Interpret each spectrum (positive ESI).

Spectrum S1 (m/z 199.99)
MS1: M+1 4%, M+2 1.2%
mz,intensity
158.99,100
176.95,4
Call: Likely inorganic or metal-containing ion. This scan alone may not settle the call. Confidence 0.78. Retention time: 0.3 min. Collision energy 35.

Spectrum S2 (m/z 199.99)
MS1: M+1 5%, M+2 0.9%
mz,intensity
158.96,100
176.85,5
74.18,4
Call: Likely inorganic or metal-containing ion. This scan alone may not settle the call. Confidence 0.78. Retention time: 0.3 min. Collision energy 35.

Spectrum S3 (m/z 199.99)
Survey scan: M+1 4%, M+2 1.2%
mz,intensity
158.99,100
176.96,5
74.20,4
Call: Likely inorganic or metal-containing ion. This scan alone may not settle the call. Confidence 0.78. Retention time: 0.3 min. Collision energy 35.

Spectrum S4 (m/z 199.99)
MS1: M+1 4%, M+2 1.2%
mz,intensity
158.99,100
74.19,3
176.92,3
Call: Likely inorganic or metal-containing ion. This scan alone may not settle the call. Confidence 0.78. Retention time: 0.4 min. Collision energy 35.

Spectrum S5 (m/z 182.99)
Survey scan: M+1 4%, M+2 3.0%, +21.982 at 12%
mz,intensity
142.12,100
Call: Likely inorganic or metal-containing ion. This scan alone may not settle the call. Confidence 0.78. Retention time: 0.8 min. Collision energy 35.

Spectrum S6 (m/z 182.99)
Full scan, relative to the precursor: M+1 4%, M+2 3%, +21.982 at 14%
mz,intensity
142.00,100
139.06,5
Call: Likely inorganic or metal-containing ion. This scan alone may not settle the call. Confidence 0.78. Retention time: 0.9 min. Collision energy 35.

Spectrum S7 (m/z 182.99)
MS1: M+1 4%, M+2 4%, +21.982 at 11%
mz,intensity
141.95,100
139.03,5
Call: Likely inorganic or metal-containing ion. This scan alone may not settle the call. Confidence 0.78. Retention time: 0.9 min. Collision energy 35.

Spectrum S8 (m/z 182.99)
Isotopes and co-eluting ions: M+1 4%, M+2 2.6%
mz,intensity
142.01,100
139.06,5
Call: Likely inorganic or metal-containing ion. This scan alone may not settle the call. Confidence 0.78. Retention time: 1.8 min. Collision energy 35.

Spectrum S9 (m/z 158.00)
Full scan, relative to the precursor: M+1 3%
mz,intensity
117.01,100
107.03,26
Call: Likely inorganic or metal-containing ion. This scan alone may not settle the call. Confidence 0.78. Retention time: 1.9 min. Collision energy 35.

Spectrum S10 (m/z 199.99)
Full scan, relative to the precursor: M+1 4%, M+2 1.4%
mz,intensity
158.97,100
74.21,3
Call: Likely inorganic or metal-containing ion. This scan alone may not settle the call. Confidence 0.78. Retention time: 1.9 min. Collision energy 35.

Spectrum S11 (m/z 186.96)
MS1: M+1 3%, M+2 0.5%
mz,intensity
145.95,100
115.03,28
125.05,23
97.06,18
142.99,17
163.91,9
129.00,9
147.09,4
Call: Likely inorganic or metal-containing ion. This scan alone may not settle the call. Confidence 0.78. Retention time: 1.9 min. Collision energy 35.

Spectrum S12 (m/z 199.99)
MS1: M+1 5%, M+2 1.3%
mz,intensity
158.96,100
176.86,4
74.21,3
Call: Likely inorganic or metal-containing ion. This scan alone may not settle the call. Confidence 0.78. Retention time: 1.9 min. Collision energy 35.

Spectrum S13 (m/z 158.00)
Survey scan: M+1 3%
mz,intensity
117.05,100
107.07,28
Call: Likely inorganic or metal-containing ion. This scan alone may not settle the call. Confidence 0.78. Retention time: 1.9 min. Collision energy 35.

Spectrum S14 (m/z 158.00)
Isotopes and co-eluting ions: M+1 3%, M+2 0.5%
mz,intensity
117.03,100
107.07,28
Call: Likely inorganic or metal-containing ion. This scan alone may not settle the call. Confidence 0.78. Retention time: 2.0 min. Collision energy 35.

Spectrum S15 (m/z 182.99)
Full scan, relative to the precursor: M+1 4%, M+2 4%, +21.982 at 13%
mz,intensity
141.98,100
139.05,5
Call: Likely inorganic or metal-containing ion. This scan alone may not settle the call. Confidence 0.78. Retention time: 2.0 min. Collision energy 35.

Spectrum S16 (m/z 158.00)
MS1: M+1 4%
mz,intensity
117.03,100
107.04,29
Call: Likely inorganic or metal-containing ion. This scan alone may not settle the call. Confidence 0.78. Retention time: 2.0 min. Collision energy 35.

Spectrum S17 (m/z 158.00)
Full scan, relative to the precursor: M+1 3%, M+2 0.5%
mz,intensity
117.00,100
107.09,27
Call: Likely inorganic or metal-containing ion. This scan alone may not settle the call. Confidence 0.77. Retention time: 2.0 min. Collision energy 35.

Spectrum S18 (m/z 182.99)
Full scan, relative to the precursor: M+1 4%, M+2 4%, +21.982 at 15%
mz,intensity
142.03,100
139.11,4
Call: Likely inorganic or metal-containing ion. This scan alone may not settle the call. Confidence 0.78. Retention time: 2.1 min. Collision energy 35.

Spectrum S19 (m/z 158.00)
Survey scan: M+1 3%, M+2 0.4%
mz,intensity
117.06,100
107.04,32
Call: Likely inorganic or metal-containing ion. This scan alone may not settle the call. Confidence 0.78. Retention time: 2.1 min. Collision energy 35.

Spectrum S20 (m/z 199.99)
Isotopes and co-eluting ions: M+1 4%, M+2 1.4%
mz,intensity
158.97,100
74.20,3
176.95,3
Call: Likely inorganic or metal-containing ion. This scan alone may not settle the call. Confidence 0.78. Retention time: 2.1 min. Collision energy 35.

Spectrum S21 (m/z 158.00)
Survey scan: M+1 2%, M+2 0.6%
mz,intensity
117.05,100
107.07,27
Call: Likely inorganic or metal-containing ion. This scan alone may not settle the call. Confidence 0.78. Retention time: 2.1 min. Collision energy 35.

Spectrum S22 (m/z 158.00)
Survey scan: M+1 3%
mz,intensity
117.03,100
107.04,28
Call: Likely inorganic or metal-containing ion. This scan alone may not settle the call. Confidence 0.77. Retention time: 2.2 min. Collision energy 35.

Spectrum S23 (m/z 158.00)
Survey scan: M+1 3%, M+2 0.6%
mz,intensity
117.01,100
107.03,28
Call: Likely inorganic or metal-containing ion. This scan alone may not settle the call. Confidence 0.78. Retention time: 2.8 min. Collision energy 35.

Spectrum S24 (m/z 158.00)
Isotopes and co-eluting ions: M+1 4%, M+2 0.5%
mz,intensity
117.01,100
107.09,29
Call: Likely inorganic or metal-containing ion. This scan alone may not settle the call. Confidence 0.78. Retention time: 2.8 min. Collision energy 35.

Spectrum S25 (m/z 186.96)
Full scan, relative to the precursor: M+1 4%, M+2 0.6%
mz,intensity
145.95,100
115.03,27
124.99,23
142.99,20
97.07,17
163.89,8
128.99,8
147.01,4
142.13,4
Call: Likely inorganic or metal-containing ion. This scan alone may not settle the call. Confidence 0.78. Retention time: 2.9 min. Collision energy 35.

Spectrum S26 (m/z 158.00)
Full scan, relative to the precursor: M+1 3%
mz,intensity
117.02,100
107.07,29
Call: Likely inorganic or metal-containing ion. This scan alone may not settle the call. Confidence 0.78. Retention time: 2.9 min. Collision energy 35.

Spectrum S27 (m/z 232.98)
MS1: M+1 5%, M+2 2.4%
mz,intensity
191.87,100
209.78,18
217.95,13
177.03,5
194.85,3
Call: Likely inorganic or metal-containing ion. This scan alone may not settle the call. Confidence 0.78. Retention time: 3.0 min. Collision energy 35.

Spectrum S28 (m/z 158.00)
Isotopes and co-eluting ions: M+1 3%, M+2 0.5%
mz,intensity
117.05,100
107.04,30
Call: Likely inorganic or metal-containing ion. This scan alone may not settle the call. Confidence 0.78. Retention time: 3.0 min. Collision energy 35.

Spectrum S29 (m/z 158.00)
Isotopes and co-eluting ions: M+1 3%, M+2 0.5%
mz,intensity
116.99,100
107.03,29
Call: Likely inorganic or metal-containing ion. This scan alone may not settle the call. Confidence 0.78. Retention time: 3.0 min. Collision energy 35.

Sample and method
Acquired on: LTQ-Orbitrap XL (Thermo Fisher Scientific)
Sample metadata: blank or medium control
Data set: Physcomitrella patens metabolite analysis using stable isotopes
